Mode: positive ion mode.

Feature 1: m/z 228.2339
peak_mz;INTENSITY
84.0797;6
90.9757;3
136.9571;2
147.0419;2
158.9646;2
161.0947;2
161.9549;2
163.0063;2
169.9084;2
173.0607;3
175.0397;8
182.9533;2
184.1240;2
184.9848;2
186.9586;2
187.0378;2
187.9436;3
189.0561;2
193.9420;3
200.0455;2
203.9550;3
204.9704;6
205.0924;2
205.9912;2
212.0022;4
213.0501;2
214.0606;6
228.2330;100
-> Ion formula probably C14H30NO+. This scan alone may not settle the call. Elutes at 571 s.

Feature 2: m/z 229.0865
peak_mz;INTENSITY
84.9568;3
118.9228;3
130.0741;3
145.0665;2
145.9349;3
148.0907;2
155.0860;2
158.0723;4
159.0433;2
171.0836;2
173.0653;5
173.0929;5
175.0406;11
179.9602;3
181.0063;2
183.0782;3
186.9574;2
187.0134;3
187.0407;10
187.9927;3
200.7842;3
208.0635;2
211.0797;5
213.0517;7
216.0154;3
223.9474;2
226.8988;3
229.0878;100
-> The ion is C14H13O3+. Elutes at 595 s.

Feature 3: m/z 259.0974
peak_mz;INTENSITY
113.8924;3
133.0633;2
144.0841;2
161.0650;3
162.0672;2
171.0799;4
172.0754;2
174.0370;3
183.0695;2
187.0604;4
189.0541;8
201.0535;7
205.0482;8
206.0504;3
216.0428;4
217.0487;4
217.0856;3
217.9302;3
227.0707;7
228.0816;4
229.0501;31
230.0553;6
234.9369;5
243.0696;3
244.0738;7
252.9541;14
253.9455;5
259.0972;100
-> C15H15O4+; most likely C15H14O4 as [M+H]+. No structure assigned. Elutes at 581 s.

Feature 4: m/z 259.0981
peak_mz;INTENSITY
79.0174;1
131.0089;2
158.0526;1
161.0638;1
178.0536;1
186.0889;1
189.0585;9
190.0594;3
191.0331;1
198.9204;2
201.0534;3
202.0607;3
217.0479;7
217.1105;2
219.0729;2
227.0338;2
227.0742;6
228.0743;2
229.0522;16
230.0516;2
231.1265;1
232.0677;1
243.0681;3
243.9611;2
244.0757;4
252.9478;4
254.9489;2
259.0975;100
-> The ion is C15H15O4+. This scan alone may not settle the call. Elutes at 571 s.

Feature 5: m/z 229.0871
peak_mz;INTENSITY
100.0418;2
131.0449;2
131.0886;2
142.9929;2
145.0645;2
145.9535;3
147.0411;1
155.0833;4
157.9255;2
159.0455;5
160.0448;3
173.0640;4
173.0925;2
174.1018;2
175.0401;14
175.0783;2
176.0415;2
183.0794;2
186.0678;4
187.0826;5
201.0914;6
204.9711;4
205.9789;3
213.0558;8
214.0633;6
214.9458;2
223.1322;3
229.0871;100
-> The ion is C14H13O3+. Elutes at 582 s.

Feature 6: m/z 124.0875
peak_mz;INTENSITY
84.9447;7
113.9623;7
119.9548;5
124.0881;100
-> Ion formula probably C6H10N3+. This scan alone may not settle the call. Elutes at 571 s.

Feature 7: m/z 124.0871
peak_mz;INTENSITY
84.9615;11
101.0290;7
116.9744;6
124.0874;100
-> Ion formula probably C6H10N3+. Elutes at 573 s.

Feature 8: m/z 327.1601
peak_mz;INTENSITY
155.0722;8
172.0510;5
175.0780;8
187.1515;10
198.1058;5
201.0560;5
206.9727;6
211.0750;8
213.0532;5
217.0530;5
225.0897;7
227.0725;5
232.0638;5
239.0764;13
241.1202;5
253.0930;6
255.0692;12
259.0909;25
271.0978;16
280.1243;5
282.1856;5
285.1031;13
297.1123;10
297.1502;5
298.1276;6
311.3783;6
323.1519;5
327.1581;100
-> Fragment formulas: 297.1123 C18H17O4+, 271.0978 C16H15O4+, 225.0897 C15H13O2+, 211.0750 C14H11O2+. Ion formula probably C20H23O4+. Elutes at 576 s.

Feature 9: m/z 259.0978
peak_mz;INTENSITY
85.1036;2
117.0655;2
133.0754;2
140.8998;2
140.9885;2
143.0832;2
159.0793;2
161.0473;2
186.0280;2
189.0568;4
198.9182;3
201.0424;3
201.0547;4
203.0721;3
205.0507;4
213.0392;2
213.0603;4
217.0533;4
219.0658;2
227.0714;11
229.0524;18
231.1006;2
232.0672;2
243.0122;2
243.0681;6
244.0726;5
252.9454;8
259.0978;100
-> Ion formula probably C15H15O4+. Elutes at 591 s.

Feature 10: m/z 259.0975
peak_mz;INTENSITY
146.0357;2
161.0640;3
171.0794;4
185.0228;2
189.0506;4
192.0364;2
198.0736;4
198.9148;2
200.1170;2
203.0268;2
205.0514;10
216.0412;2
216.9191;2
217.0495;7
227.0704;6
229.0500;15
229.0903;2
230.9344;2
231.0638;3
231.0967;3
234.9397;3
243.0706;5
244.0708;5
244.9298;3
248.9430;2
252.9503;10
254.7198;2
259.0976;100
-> C15H15O4+; most likely C15H14O4 as [M+H]+. No structure assigned. Elutes at 580 s.

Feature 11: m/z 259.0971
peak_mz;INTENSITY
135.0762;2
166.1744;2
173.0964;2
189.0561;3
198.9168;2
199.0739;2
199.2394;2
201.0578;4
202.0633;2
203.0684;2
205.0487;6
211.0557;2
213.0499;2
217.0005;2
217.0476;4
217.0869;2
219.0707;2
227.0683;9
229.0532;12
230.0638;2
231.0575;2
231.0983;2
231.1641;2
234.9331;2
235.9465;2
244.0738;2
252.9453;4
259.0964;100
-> The ion is C15H15O4+. Elutes at 593 s.

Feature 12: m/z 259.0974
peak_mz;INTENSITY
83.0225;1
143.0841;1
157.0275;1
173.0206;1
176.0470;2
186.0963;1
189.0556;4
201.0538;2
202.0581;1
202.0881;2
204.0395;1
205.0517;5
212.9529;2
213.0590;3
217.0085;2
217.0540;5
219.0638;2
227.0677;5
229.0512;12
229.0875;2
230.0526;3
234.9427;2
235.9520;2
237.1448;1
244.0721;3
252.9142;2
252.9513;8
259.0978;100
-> The ion is C15H15O4+. Elutes at 573 s.

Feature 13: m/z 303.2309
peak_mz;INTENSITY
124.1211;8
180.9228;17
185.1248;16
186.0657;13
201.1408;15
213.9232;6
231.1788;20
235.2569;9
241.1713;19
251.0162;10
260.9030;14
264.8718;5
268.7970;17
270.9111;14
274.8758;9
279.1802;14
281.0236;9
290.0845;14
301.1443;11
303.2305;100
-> The ion is C18H32NaO2+. This ion alone may not settle the call. Much of the strong signal is not assigned to this ion. Elutes at 574 s.

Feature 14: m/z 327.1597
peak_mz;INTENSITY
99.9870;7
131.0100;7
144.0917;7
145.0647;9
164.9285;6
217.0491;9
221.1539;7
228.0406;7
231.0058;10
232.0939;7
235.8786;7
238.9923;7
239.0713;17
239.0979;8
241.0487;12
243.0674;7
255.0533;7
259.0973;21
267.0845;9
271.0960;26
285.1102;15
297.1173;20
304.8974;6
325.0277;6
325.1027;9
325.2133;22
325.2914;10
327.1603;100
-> Ion formula probably C20H23O4+. Elutes at 575 s.

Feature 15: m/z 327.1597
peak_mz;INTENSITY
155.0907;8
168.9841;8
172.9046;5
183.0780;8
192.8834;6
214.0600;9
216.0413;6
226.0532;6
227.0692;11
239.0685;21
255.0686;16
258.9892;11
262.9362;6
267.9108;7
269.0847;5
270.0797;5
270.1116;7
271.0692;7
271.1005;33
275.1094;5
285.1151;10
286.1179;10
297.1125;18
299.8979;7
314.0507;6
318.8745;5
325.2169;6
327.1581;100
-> Fragments: 297.1125 C18H17O4+, 239.0685 C15H11O3+, 227.0692 C14H11O3+. Ion formula probably C20H23O4+. Elutes at 574 s.

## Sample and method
Organism or sample type: Citrus sinensis
MS platform: maXis 4G
Preparation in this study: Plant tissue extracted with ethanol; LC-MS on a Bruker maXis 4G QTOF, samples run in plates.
This injection: strain: Hamlin; genotype: rootstock: Swingle; material: Leaf; hlb disease rating: 1
Project: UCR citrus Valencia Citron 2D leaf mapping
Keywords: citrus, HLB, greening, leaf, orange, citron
